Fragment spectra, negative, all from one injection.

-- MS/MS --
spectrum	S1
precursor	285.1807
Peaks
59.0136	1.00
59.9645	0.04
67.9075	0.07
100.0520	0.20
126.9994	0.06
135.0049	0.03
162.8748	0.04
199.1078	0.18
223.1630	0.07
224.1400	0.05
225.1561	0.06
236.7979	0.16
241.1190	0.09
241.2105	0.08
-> Tentative formulas, best first: C14H25N2O4-, score 0.17. The spectrum may be mixed. RT 4.9 min. Energy setting: 20.

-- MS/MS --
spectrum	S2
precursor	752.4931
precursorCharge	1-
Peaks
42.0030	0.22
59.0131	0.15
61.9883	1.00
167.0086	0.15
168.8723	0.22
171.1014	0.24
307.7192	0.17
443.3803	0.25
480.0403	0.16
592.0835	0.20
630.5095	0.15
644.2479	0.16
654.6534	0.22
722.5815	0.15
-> Tentative formulas, best first: C41H70NO11-, score 0.29. RT 5.4 min. Energy setting: 20.

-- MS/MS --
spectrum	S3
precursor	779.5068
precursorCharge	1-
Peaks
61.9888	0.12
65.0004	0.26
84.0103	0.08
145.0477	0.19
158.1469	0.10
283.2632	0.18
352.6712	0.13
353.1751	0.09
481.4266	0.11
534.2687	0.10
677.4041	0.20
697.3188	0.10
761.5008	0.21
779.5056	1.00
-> Neutral losses: H2O to 761.5008. RT 4.4 min. Energy setting: 20.

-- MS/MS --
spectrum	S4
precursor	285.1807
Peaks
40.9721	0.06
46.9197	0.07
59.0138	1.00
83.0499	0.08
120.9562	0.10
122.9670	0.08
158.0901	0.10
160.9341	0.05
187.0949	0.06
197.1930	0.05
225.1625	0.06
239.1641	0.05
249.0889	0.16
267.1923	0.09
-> Tentative formulas, best first: C14H25N2O4-, score 0.12. The spectrum may be mixed. RT 5.6 min. Energy setting: 20.

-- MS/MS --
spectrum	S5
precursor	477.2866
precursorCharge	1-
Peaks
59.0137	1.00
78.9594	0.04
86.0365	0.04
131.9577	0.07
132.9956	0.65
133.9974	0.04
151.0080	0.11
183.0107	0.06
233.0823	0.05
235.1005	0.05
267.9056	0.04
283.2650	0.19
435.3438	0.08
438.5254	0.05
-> Ion formula probably C27H41O7-. The spectrum may be mixed. RT 4.3 min. Energy setting: 20.
Annotated peaks: 283.2650: C18H35O2-; 233.0823: C13H13O4-; 59.0137: C2H3O2-

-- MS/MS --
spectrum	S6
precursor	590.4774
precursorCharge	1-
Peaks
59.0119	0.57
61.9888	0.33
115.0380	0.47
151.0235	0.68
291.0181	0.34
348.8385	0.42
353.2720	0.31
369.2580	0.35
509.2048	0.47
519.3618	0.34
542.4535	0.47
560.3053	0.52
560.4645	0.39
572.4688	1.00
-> Neutral losses: H2O to 572.4688, CH2O to 560.4645. RT 4.4 min. Energy setting: 20.

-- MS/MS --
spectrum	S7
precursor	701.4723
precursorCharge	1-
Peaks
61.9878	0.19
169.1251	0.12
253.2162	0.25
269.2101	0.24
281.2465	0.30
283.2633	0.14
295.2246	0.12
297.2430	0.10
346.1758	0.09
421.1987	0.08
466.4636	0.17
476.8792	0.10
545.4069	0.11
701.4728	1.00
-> Unknown. RT 4.4 min. Energy setting: 20.

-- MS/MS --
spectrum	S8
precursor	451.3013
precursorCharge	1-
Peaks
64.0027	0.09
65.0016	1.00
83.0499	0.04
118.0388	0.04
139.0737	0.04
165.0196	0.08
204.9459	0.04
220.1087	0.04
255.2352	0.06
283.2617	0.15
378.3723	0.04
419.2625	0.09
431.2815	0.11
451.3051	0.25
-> Tentative formulas, best first: C21H43N2O8-, score 0.11. RT 4.3 min. Energy setting: 20.

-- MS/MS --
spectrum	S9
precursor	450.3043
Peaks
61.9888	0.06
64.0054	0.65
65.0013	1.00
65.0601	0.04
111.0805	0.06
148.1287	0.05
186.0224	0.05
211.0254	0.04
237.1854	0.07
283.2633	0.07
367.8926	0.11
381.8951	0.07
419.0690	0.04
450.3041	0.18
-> Tentative formulas, best first: C26H44NO3S-, score 0.44. RT 4.3 min. Energy setting: 20.

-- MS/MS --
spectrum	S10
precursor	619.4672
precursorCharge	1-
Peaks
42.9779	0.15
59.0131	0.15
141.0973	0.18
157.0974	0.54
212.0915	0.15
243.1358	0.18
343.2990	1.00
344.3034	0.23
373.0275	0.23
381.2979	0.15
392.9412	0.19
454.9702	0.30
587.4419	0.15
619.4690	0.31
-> Neutral losses: CH4O to 587.4419. RT 5.1 min. Energy setting: 20.

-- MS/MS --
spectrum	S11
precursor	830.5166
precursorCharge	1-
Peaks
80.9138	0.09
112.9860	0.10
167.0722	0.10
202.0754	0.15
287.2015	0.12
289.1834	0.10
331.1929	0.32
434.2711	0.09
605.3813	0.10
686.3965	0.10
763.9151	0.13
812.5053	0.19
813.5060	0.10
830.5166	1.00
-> Neutral losses: H2O to 812.5053. RT 4.4 min. Energy setting: 20.

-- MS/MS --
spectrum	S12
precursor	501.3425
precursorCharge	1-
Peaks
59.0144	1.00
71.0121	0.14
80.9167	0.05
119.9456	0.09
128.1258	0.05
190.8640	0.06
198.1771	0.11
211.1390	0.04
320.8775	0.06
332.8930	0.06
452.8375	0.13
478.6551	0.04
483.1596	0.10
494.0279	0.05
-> Tentative formulas, best first: C27H49O8-, score 0.15. RT 4.3 min. Energy setting: 20.

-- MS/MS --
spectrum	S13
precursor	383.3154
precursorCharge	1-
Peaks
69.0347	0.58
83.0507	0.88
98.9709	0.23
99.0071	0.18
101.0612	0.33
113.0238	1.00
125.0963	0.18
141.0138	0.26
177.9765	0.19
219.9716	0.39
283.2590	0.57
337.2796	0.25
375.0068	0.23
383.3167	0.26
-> Ion formula probably C23H43O4-. RT 4.5 min. Energy setting: 20.
Possible structures for C23H44O4 [M-H]- (probability): 5-octadecoxy-5-oxopentanoic acid, CCCCCCCCCCCCCCCCCCOC(=O)CCCC(=O)O, p=0.20; 5-(16-methylheptadecoxy)-5-oxopentanoic acid, CC(C)CCCCCCCCCCCCCCCOC(=O)CCCC(=O)O, p=0.07; CCCCCCCCCCCCCCCCC1(C)CC(C)(CC(=O)O)OO1, p=0.05; not listed, p=0.68
Annotated peaks: 383.3167: C23H43O4- precursor; 125.0963: C8H13O-; 113.0238: C5H5O3-; 101.0612: C5H9O2-; 99.0071: C4H3O3-; 83.0507: C5H7O-; 69.0347: C4H5O-

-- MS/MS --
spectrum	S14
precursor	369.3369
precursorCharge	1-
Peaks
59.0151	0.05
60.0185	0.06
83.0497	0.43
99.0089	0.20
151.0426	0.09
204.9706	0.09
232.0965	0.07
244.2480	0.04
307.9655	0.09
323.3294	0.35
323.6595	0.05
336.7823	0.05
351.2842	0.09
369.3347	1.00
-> Neutral losses: CH2O2 to 323.3294. Tentative formulas, best first: C23H45O3-, score 0.84. Assuming C23H45O3-: assigned ions: 323.3294 C22H43O-, 83.0497 C5H7O-, 59.0151 C2H3O2-. RT 4.6 min. Energy setting: 20.

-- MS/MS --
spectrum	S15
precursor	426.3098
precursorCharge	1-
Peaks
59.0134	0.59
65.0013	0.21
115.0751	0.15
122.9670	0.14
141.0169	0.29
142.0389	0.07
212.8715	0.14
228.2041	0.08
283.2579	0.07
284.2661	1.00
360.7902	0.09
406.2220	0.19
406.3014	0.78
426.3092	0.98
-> Neutral losses: HF to 406.3014. RT 4.3 min. Energy setting: 20.

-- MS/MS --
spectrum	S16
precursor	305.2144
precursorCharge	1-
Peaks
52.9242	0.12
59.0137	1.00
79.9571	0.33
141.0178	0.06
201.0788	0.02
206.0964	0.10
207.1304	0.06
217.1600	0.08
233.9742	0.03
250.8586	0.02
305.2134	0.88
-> Tentative formulas, best first: C16H33O3S-, score 0.32. RT 5.5 min. Energy setting: 20.

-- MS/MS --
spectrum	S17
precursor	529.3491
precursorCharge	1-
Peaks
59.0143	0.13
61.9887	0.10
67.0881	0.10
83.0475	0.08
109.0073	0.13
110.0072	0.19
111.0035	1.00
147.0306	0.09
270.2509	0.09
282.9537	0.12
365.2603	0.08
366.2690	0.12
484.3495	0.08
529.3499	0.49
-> Unassigned. RT 4.4 min. Energy setting: 20.

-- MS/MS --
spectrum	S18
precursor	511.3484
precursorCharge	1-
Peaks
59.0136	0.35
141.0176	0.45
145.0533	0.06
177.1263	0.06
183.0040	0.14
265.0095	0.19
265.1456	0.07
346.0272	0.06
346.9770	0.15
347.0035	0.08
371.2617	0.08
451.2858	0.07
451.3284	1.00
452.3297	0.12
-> Neutral losses: C2H4O2 to 451.3284. RT 5.4 min. Energy setting: 20.

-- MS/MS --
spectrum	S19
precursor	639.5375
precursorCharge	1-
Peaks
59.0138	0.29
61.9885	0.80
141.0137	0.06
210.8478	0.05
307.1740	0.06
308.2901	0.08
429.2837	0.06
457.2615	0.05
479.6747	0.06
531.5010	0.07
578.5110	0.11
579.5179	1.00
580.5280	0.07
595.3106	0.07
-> Neutral losses: C2H4O2 to 579.5179. RT 5.1 min. Energy setting: 20.

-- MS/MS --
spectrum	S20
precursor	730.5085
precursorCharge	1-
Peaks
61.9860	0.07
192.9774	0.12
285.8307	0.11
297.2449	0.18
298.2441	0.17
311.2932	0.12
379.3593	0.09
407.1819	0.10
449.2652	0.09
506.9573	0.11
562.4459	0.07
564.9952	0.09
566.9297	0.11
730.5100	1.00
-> Tentative formulas, best first: C39H73NO9P-, score 0.16. RT 4.9 min. Energy setting: 20.

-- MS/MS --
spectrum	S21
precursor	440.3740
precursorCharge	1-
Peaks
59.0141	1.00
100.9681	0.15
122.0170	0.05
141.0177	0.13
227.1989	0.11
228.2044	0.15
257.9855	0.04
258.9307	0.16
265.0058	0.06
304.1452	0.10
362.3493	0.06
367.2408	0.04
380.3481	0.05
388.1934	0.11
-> Tentative formulas, best first: C26H50NO4-, score 0.33. RT 4.8 min. Energy setting: 20.

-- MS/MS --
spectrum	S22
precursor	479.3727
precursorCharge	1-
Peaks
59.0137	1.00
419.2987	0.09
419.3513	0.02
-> No annotation. The spectrum may be mixed. RT 4.9 min. Energy setting: 20.

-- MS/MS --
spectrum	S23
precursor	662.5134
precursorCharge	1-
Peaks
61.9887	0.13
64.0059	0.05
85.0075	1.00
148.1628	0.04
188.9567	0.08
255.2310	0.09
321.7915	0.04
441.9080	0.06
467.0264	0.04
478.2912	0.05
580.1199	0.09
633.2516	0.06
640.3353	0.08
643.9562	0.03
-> Tentative formulas, best first: C36H73NO7P-, score 0.51. Assuming C36H73NO7P-: fragment formulas: 478.2912 C23H45NO7P-, 255.2310 C16H31O2-, 85.0075 H6O3P-. RT 5.2 min. Energy setting: 20.

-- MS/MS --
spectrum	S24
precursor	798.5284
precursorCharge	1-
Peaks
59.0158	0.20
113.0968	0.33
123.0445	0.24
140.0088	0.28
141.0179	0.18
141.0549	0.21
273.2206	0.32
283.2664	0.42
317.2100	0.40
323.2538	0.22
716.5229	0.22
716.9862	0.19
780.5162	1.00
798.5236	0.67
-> A weak lead: PE 38:4;O2, C43H78NO10P, [M-H]-. RT 5.7 min. Energy setting: 20.
Annotated peaks: 798.5236: C43H77NO10P- precursor; 780.5162: C43H75NO9P-; 317.2100: C20H29O3-; 283.2664: C18H35O2-; 273.2206: C19H29O-; 141.0549: C7H9O3-; 141.0179: C6H5O4-; 123.0445: C7H7O2-; 113.0968: C7H13O-

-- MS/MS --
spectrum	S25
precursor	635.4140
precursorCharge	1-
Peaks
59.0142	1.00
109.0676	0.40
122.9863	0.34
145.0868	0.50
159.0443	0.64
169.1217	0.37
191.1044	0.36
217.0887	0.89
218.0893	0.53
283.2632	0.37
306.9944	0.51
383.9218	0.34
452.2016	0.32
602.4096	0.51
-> Not annotated. RT 4.4 min. Energy setting: 20.

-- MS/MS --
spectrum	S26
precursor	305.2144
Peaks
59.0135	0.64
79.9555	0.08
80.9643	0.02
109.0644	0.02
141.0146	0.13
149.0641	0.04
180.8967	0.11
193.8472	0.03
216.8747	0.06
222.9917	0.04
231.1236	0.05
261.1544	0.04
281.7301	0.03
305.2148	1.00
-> Tentative formulas, best first: C19H29O3-, score 0.22; C16H33O3S-, score 0.20. RT 5.2 min. Energy setting: 20.

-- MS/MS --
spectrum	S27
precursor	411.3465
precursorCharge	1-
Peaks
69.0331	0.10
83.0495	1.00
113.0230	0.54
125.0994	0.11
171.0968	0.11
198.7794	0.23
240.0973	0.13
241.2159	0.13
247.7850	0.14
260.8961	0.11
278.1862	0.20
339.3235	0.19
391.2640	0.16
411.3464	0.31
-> Tentative formulas, best first: C25H47O4-, score 0.44. RT 4.9 min. Energy setting: 20.

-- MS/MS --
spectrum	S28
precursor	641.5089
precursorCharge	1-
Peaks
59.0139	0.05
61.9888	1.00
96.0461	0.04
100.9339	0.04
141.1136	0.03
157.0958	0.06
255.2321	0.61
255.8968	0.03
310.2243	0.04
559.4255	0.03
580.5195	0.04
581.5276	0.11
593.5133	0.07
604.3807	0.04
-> Tentative formulas, best first: C36H69N2O7-, score 0.25. RT 5.1 min. Energy setting: 20.

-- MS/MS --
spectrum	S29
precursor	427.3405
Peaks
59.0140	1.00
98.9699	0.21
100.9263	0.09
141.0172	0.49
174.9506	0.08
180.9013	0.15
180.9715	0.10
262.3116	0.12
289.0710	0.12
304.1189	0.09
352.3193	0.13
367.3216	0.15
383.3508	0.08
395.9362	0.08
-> Neutral losses: C2H4O2 to 367.3216. RT 4.9 min. Energy setting: 20.

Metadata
Organism listed for the study: Mesocricetus auratus
Acquired on: Agilent 6545 QTOF
This injection: chromatography: Reversed phase; Agilent InfinityLab Poroshell 120 EC-C18 (100 x 3mm,2.7um); material: Brain
Data set: Advanced Lipidomics Using UHPLC-ESI-QTOF-MS/MS Reveals Novel Lipids in Hibernating Syrian Hamsters
